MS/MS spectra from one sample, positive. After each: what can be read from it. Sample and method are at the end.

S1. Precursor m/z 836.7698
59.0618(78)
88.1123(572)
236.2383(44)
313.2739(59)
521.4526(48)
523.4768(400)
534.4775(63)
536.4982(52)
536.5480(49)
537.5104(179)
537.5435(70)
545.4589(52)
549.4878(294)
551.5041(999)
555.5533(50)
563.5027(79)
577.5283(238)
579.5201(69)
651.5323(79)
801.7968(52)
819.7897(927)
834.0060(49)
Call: The ion is C52H102NO6+. A better scan would help confirm this. Observed at 9.8 min.

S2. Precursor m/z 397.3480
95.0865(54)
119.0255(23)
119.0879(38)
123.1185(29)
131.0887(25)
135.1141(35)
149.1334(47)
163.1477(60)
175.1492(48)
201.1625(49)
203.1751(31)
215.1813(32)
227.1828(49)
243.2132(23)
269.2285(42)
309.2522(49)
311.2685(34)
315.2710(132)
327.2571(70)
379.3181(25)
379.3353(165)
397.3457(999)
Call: Neutral losses: H2O to 379.3353. Main product ions: 379.3353 C28H43+, 201.1625 C15H21+, 163.1477 C12H19+, 149.1334 C11H17+, 95.0865 C7H11+. The ion is C28H45O+. Observed at 9.7 min.

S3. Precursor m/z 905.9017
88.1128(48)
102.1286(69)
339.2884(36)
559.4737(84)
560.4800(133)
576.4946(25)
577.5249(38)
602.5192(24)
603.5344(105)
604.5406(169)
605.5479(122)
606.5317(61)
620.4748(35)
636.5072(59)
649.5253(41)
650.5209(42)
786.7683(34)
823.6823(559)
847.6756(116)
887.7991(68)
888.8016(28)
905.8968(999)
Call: Small ions: 102.1286 C6H16N+, 88.1128 C5H14N+. No formula scored well. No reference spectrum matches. Observed at 9.9 min.

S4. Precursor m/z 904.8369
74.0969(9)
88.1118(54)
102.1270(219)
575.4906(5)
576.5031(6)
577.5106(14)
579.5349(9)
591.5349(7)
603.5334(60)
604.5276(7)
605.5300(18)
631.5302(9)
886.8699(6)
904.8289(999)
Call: Ion formula probably C57H110NO6+. Observed at 10.1 min.

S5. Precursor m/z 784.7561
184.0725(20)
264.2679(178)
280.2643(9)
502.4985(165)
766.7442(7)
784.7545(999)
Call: Ion formula probably C52H98NO3+. Another ion of the same compound would help confirm this. Observed at 9.6 min.

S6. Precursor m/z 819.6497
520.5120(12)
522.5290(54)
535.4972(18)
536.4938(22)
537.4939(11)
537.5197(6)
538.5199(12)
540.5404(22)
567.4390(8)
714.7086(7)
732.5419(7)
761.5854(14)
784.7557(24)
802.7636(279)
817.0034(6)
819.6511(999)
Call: The ion is C51H88NaO6+. Another ion of the same compound would help confirm this. Observed at 9.6 min.

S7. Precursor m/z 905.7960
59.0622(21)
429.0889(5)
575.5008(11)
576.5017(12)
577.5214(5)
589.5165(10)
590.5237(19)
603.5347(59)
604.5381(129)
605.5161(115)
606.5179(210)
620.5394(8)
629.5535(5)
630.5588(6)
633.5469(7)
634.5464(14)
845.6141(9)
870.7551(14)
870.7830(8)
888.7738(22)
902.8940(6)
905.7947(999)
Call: Ion formula probably C55H105N2O7+. Another ion of the same compound would help confirm this. Observed at 9.6 min.

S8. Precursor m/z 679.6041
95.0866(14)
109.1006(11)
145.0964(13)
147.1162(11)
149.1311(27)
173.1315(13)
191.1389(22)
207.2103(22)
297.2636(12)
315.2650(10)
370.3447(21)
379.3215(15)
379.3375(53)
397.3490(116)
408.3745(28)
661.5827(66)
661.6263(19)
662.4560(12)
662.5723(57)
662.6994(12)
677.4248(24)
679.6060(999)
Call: Assigned ions: 379.3375 C28H43+, 379.3215 C24H43O3+, 207.2103 C15H27+, 173.1315 C13H17+. Ion formula probably C46H79O3+. Observed at 9.7 min.

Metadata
Sample origin: Homo sapiens
Time: 24 hours
Genotype: LOC antisense knockdown
Material: cells
Medium: delipidated serum DMEM
Dose: 200 uM
Treatment: BSA-oleic acid
Strain: HuH-7_Lok
Method: positive mode QTOF
Project: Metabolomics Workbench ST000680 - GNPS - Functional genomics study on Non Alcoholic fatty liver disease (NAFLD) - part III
Keywords: Metabolomics Workbench, ST000680, MS analysis
